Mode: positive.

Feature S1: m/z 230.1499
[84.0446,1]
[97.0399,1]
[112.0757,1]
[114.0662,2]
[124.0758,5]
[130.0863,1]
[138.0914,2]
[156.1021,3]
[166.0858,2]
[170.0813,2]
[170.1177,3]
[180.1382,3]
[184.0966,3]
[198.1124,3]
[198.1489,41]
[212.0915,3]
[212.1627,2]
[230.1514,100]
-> By mass alone: 170.1177 C9H16NO2+, 156.1021 C8H14NO2+, 138.0914 C8H12NO+, 124.0758 C7H10NO+, 114.0662 C4H8N3O+. Observed at 2.9 min.

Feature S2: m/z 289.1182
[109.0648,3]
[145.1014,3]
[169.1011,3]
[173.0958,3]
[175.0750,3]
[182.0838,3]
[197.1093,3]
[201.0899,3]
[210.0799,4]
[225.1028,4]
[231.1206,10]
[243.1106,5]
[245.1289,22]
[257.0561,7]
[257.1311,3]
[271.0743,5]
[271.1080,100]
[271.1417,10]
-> Ranked ion formulas (unconfirmed): C15H17N2O4+, score 0.94. If right, neutral C15H16N2O4, [M+H]+. If C15H17N2O4+: fragment formulas: 271.1080 C15H15N2O3+, 245.1289 C14H17N2O2+. Precursor loses H2O to 271.1080, CO2 to 245.1289. Observed at 3.4 min.

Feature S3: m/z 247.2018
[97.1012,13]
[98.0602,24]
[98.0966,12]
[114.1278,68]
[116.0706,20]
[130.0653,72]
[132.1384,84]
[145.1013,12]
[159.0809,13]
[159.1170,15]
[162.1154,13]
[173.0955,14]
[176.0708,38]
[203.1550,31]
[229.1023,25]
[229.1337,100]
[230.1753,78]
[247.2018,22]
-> Ion C12H27N2O3+, likely [M+H]+ of C12H26N2O3; structure open. Observed at 3.9 min.

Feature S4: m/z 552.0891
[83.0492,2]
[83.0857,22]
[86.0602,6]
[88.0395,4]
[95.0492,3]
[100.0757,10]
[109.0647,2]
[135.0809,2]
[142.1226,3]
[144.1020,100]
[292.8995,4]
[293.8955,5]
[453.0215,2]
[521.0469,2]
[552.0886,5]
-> By mass alone: 144.1020 C7H14NO2+, 100.0757 C5H10NO+, 86.0602 C4H8NO+, 83.0857 C6H11+. Observed at 6.4 min.

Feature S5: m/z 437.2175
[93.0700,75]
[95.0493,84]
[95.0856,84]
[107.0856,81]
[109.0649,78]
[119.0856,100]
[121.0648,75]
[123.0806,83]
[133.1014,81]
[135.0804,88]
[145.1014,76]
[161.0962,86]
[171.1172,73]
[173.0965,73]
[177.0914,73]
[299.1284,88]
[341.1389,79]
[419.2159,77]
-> Best ion formula, uncertain: C23H33O8+. Observed at 7.3 min.
Annotated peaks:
- 93.0700: C7H9+
- 95.0493: C6H7O+
- 95.0856: C7H11+
- 107.0856: C8H11+
- 109.0649: C7H9O+
- 119.0856: C9H11+
- 121.0648: C8H9O+
- 123.0806: C8H11O+
- 133.1014: C10H13+
- 135.0804: C9H11O+
- 145.1014: C11H13+
- 161.0962: C11H13O+
- 171.1172: C13H15+
- 173.0965: C12H13O+
- 177.0914: C11H13O2+
- 341.1389: C20H21O5+ (loss of C3H12O3)

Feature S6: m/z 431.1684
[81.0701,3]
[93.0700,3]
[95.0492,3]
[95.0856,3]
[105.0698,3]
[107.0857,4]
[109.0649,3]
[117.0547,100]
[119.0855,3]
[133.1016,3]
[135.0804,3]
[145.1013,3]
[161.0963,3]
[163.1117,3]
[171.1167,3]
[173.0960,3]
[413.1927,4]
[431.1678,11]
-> Ranked ion formulas (unconfirmed): C16H32O11P+, score 0.11. By mass alone: 117.0547 C5H9O3+. Observed at 7.4 min.

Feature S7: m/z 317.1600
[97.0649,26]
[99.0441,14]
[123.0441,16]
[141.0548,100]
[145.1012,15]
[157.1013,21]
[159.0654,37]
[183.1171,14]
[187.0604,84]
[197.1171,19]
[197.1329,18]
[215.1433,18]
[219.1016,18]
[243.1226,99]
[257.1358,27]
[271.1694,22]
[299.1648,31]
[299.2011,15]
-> Best ion formula, uncertain: C15H25O7+. Observed at 7.7 min.
Annotated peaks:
- 97.0649: C6H9O+
- 99.0441: C5H7O2+
- 123.0441: C7H7O2+
- 141.0548: C7H9O3+
- 145.1012: C11H13+
- 157.1013: C12H13+
- 159.0654: C7H11O4+
- 183.1171: C14H15+
- 187.0604: C8H11O5+
- 197.1171: C11H17O3+
- 219.1016: C13H15O3+ (loss of C2H10O4)
- 243.1226: C12H19O5+ (loss of C3H6O2)

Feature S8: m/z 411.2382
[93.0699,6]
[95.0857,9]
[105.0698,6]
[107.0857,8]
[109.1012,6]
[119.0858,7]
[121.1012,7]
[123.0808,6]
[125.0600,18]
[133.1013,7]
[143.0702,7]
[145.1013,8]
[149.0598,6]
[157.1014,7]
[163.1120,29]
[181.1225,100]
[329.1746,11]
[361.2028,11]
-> Ion C22H35O7+, likely [M+H]+ of C22H34O7; structure open. Observed at 9.3 min.
Annotated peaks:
- 93.0699: C7H9+
- 95.0857: C7H11+
- 105.0698: C8H9+
- 107.0857: C8H11+
- 109.1012: C8H13+
- 119.0858: C9H11+
- 121.1012: C9H13+
- 123.0808: C8H11O+
- 125.0600: C7H9O2+
- 133.1013: C10H13+
- 143.0702: C7H11O3+
- 145.1013: C11H13+
- 149.0598: C9H9O2+
- 157.1014: C12H13+
- 163.1120: C11H15O+
- 181.1225: C11H17O2+
- 329.1746: C20H25O4+ (loss of C2H10O3)

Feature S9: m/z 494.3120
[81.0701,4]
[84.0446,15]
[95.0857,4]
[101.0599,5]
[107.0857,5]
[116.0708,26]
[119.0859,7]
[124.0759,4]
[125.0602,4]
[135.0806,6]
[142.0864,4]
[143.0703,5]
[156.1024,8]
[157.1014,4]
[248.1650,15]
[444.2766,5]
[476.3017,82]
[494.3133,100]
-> Ion C27H44NO7+, likely [M+H]+ of C27H43NO7; structure open. Observed at 9.5 min.
Annotated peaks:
- 81.0701: C6H9+
- 84.0446: C4H6NO+
- 95.0857: C7H11+
- 101.0599: C5H9O2+
- 107.0857: C8H11+
- 116.0708: C5H10NO2+
- 119.0859: C9H11+
- 124.0759: C7H10NO+
- 125.0602: C7H9O2+
- 135.0806: C9H11O+
- 142.0864: C7H12NO2+
- 143.0703: C7H11O3+
- 156.1024: C8H14NO2+
- 157.1014: C12H13+
- 248.1650: C15H22NO2+
- 476.3017: C27H42NO6+ (loss of H2O)
- 494.3133: C27H44NO7+ precursor

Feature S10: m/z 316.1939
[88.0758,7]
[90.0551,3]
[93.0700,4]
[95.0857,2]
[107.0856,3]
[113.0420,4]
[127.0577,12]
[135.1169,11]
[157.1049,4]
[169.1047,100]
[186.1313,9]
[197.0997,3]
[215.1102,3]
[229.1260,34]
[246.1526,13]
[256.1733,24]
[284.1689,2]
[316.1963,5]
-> Ion C16H30NO3S+, likely [M+H]+ of C16H29NO3S; structure open. Observed at 10.3 min.
Annotated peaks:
- 88.0758: C4H10NO+
- 127.0577: C7H11S+
- 135.1169: C10H15+
- 169.1047: C10H17S+
- 186.1313: C10H20NS+
- 229.1260: C12H21O2S+ (loss of C4H9NO)
- 246.1526: C12H24NO2S+ (loss of C4H6O)
- 256.1733: C14H26NOS+ (loss of C2H4O2)
- 316.1963: C16H30NO3S+ precursor

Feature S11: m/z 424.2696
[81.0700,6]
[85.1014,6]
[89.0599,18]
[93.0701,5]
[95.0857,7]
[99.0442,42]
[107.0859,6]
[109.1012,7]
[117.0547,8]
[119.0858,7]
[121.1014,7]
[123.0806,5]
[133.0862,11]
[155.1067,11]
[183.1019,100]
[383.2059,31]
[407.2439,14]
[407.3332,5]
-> Ion C23H38NO6+, likely [M+NH4]+ of C23H34O6; structure open. Observed at 10.5 min.
Annotated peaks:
- 81.0700: C6H9+
- 85.1014: C6H13+
- 93.0701: C7H9+
- 95.0857: C7H11+
- 99.0442: C5H7O2+
- 107.0859: C8H11+
- 109.1012: C8H13+
- 117.0547: C5H9O3+
- 119.0858: C9H11+
- 121.1014: C9H13+
- 123.0806: C8H11O+
- 155.1067: C9H15O2+
- 183.1019: C10H15O3+
- 407.2439: C23H35O6+ (loss of NH3)

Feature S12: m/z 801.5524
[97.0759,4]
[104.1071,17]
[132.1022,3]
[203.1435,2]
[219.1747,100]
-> [M+NH4]+ of C48H69N3O6, probably Irganox 3114, CC(C)(C)c1cc(Cn2c(=O)n(Cc3cc(C(C)(C)C)c(O)c(C(C)(C)C)c3)c(=O)n(Cc3cc(C(C)(C)C)c(O)c(C(C)(C)C)c3)c2=O)cc(C(C)(C)C)c1O. Observed at 12.0 min.
Annotated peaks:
- 97.0759: C5H9N2+
- 104.1071: C5H14NO+
- 219.1747: C15H23O+
Candidates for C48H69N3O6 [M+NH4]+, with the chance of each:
- Irganox 3114, CC(C)(C)c1cc(Cn2c(=O)n(Cc3cc(C(C)(C)C)c(O)c(C(C)(C)C)c3)c(=O)n(Cc3cc(C(C)(C)C)c(O)c(C(C)(C)C)c3)c2=O)cc(C(C)(C)C)c1O (0.71)
- none of these (0.29)

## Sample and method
Source given for the study: environmental samples
Acquired on: Q Exactive
Preparation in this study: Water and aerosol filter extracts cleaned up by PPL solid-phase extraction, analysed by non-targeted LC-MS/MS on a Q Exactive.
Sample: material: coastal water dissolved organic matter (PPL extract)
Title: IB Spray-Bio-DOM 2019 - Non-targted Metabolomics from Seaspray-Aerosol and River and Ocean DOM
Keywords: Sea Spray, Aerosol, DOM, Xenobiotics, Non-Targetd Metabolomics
